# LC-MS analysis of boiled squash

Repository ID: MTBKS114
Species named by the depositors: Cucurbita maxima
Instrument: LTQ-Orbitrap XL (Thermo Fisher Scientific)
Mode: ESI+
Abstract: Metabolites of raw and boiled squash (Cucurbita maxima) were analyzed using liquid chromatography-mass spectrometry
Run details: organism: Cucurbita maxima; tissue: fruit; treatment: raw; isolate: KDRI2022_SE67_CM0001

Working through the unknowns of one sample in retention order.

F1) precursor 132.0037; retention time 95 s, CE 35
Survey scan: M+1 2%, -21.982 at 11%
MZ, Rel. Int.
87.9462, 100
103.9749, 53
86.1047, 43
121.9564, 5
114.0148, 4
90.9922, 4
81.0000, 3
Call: Reads as inorganic or metal-containing ion. This scan alone may not settle the call. Estimated probability 0.77.

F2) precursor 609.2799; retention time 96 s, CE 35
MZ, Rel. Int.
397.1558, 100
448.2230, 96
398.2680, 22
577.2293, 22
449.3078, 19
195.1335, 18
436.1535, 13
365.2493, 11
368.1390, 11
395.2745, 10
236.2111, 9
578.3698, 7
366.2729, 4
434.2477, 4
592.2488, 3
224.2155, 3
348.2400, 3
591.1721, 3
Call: Tentatively Reserpine, COC(=O)C1C2CC3c4[nH]c5cc(OC)ccc5c4CCN3CC2CC(OC(=O)c2cc(OC)c(OC)c(OC)c2)C1OC (C33H40N2O9, [M+H]+). This scan alone may not settle the call. Estimated probability 0.51.
Peak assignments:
- 195.1335: C7H19N2O4+
- 365.2493: C25H33O2+
- 395.2745: C30H35+
- 398.2680: C25H36NO3+
- 449.3078: C30H41O3+
Structure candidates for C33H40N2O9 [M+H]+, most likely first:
- Reserpine, COC(=O)C1C2CC3c4[nH]c5cc(OC)ccc5c4CCN3CC2CC(OC(=O)c2cc(OC)c(OC)c(OC)c2)C1OC, p=0.51
- Methoserpidine, COC(=O)C1C2CC3c4[nH]c5ccc(OC)cc5c4CCN3CC2CC(OC(=O)c2cc(OC)c(OC)c(OC)c2)C1OC, p=0.17
- COC(=O)C1C2CC3c4[nH]c5cc(CO)ccc5c4CCN3CC2CC(OC(=O)c2cc(OC)c(OC)c(OC)c2)C1OC, p=0.03
- other, p=0.29

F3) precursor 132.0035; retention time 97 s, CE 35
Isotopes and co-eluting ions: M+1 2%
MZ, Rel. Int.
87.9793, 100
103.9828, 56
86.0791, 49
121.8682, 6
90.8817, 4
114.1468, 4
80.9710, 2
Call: Reads as inorganic or metal-containing ion. Estimated probability 0.65.

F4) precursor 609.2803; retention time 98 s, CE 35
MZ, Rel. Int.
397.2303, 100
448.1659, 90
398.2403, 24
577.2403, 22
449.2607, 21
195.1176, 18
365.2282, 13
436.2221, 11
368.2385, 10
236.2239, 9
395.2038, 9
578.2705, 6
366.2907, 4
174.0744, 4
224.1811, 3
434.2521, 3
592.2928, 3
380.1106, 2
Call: The ion is C33H41N2O9+. This scan alone may not settle the call.

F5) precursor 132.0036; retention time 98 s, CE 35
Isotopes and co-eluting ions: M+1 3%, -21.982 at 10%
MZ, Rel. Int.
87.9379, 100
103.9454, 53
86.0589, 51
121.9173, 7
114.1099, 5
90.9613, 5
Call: Reads as inorganic or metal-containing ion. Estimated probability 0.80.

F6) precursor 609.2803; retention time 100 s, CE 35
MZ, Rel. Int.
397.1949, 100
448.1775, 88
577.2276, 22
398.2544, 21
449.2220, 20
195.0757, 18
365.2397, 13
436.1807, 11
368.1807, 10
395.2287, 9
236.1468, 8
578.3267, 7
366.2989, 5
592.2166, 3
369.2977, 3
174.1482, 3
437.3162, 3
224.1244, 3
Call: [M+H]+ of C33H40N2O9; a weak lead is Methoserpidine, COC(=O)C1C2CC3c4[nH]c5ccc(OC)cc5c4CCN3CC2CC(OC(=O)c2cc(OC)c(OC)c(OC)c2)C1OC or something close to it. This scan alone may not settle the call. Estimated probability 0.51.
Peak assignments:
- 195.0757: C9H11N2O3+
- 448.1775: C26H26NO6+
- 449.2220: C30H29N2O2+
Structure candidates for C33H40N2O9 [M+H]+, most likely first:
- Reserpine, COC(=O)C1C2CC3c4[nH]c5cc(OC)ccc5c4CCN3CC2CC(OC(=O)c2cc(OC)c(OC)c(OC)c2)C1OC, p=0.30
- Methoserpidine, COC(=O)C1C2CC3c4[nH]c5ccc(OC)cc5c4CCN3CC2CC(OC(=O)c2cc(OC)c(OC)c(OC)c2)C1OC, p=0.19
- other, p=0.51

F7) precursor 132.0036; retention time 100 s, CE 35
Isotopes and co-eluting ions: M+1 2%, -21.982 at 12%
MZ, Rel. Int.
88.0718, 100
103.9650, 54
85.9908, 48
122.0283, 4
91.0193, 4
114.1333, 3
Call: Reads as inorganic or metal-containing ion. This scan alone may not settle the call. Estimated probability 0.78.

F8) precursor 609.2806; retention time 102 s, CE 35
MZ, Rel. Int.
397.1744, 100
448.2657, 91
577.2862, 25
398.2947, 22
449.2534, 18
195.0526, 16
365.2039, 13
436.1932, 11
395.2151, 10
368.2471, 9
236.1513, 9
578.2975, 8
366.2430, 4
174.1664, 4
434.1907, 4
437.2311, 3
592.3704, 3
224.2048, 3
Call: Best ion formula, uncertain: C33H41N2O9+. This scan alone may not settle the call. Estimated probability 0.87.
Peak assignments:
- 366.2430: C24H32NO2+
- 397.1744: C22H25N2O5+
- 436.1932: C22H30NO8+
Structure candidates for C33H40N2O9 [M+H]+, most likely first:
- Reserpine, COC(=O)C1C2CC3c4[nH]c5cc(OC)ccc5c4CCN3CC2CC(OC(=O)c2cc(OC)c(OC)c(OC)c2)C1OC, p=0.26
- Methoserpidine, COC(=O)C1C2CC3c4[nH]c5ccc(OC)cc5c4CCN3CC2CC(OC(=O)c2cc(OC)c(OC)c(OC)c2)C1OC, p=0.12
- COc1ccc2c3c([nH]c2c1)C1CC2C(CC(OC(=O)c4cc(OC)c(OC)c(OC)c4)C(OC)C2OC(C)=O)CN1CC3, p=0.04
- COC(=O)C1C2CC3c4[nH]c5cc(CO)ccc5c4CCN3CC2CC(OC(=O)c2cc(OC)c(OC)c(OC)c2)C1OC, p=0.03
- other, p=0.55

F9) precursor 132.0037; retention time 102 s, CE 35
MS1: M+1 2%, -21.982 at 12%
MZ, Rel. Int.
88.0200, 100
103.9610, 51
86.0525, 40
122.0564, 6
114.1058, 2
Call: Reads as inorganic or metal-containing ion. This scan alone may not settle the call. Estimated probability 0.78.

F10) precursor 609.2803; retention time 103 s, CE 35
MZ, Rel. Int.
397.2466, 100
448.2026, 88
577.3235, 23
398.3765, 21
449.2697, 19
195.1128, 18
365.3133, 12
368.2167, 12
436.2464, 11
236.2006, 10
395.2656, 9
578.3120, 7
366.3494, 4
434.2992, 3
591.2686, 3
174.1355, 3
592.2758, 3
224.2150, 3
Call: Tentatively Reserpine, COC(=O)C1C2CC3c4[nH]c5cc(OC)ccc5c4CCN3CC2CC(OC(=O)c2cc(OC)c(OC)c(OC)c2)C1OC (C33H40N2O9, [M+H]+). Estimated probability 0.62.
Peak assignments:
- 195.1128: C10H15N2O2+
- 236.2006: C15H26NO+
- 436.2464: C27H34NO4+
- 449.2697: C29H37O4+
Structure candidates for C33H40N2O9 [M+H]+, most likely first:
- Reserpine, COC(=O)C1C2CC3c4[nH]c5cc(OC)ccc5c4CCN3CC2CC(OC(=O)c2cc(OC)c(OC)c(OC)c2)C1OC, p=0.62
- other, p=0.38

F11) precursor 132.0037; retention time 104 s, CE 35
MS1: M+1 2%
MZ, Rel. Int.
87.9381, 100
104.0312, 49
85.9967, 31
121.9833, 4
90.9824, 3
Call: Reads as inorganic or metal-containing ion. This scan alone may not settle the call. Estimated probability 0.78.

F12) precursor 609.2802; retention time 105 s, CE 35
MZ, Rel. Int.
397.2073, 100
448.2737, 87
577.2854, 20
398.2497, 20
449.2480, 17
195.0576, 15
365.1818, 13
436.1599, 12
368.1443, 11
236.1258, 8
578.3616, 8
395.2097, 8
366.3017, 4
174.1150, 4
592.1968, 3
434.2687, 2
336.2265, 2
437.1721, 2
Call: Tentatively Reserpine, COC(=O)C1C2CC3c4[nH]c5cc(OC)ccc5c4CCN3CC2CC(OC(=O)c2cc(OC)c(OC)c(OC)c2)C1OC (C33H40N2O9, [M+H]+). Class: Corynanthean-type alkaloids. Estimated probability 0.56.
Peak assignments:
- 365.1818: C16H29O9+
- 398.2497: C28H32NO+
- 436.1599: C21H26NO9+
Structure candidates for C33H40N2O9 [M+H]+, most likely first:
- Reserpine, COC(=O)C1C2CC3c4[nH]c5cc(OC)ccc5c4CCN3CC2CC(OC(=O)c2cc(OC)c(OC)c(OC)c2)C1OC, p=0.56
- Methoserpidine, COC(=O)C1C2CC3c4[nH]c5ccc(OC)cc5c4CCN3CC2CC(OC(=O)c2cc(OC)c(OC)c(OC)c2)C1OC, p=0.22
- COC(=O)C1=C(OC)C(OC(=O)c2cc(OC)c(OC)c(OC)c2)CC2CN3CCC4c5ccc(OC)cc5NC4C3CC12, p=0.04
- other, p=0.18

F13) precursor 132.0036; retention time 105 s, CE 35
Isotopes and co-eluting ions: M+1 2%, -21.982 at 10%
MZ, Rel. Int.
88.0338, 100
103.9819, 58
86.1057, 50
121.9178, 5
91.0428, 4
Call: Reads as inorganic or metal-containing ion. This scan alone may not settle the call. Estimated probability 0.78.

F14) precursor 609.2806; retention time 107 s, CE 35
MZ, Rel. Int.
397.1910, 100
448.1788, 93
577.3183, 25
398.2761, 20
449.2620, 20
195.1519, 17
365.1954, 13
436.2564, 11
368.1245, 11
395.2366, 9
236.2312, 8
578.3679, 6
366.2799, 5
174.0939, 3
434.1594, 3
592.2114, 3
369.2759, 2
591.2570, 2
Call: Tentatively Reserpine, COC(=O)C1C2CC3c4[nH]c5cc(OC)ccc5c4CCN3CC2CC(OC(=O)c2cc(OC)c(OC)c(OC)c2)C1OC (C33H40N2O9, [M+H]+). This scan alone may not settle the call. Estimated probability 0.52.
Peak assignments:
- 366.2799: C25H36NO+
- 397.1910: C26H25N2O2+
- 448.1788: C26H26NO6+
Structure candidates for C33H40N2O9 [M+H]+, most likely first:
- Reserpine, COC(=O)C1C2CC3c4[nH]c5cc(OC)ccc5c4CCN3CC2CC(OC(=O)c2cc(OC)c(OC)c(OC)c2)C1OC, p=0.52
- Methoserpidine, COC(=O)C1C2CC3c4[nH]c5ccc(OC)cc5c4CCN3CC2CC(OC(=O)c2cc(OC)c(OC)c(OC)c2)C1OC, p=0.17
- COC(=O)C1=C(OC)C(OC(=O)c2cc(OC)c(OC)c(OC)c2)CC2CN3CCC4c5ccc(OC)cc5NC4C3CC12, p=0.03
- other, p=0.28

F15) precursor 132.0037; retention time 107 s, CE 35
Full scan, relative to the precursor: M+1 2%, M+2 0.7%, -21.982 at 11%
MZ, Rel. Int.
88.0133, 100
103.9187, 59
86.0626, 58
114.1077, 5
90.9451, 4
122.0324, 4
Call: Reads as inorganic or metal-containing ion. This scan alone may not settle the call. Estimated probability 0.78.
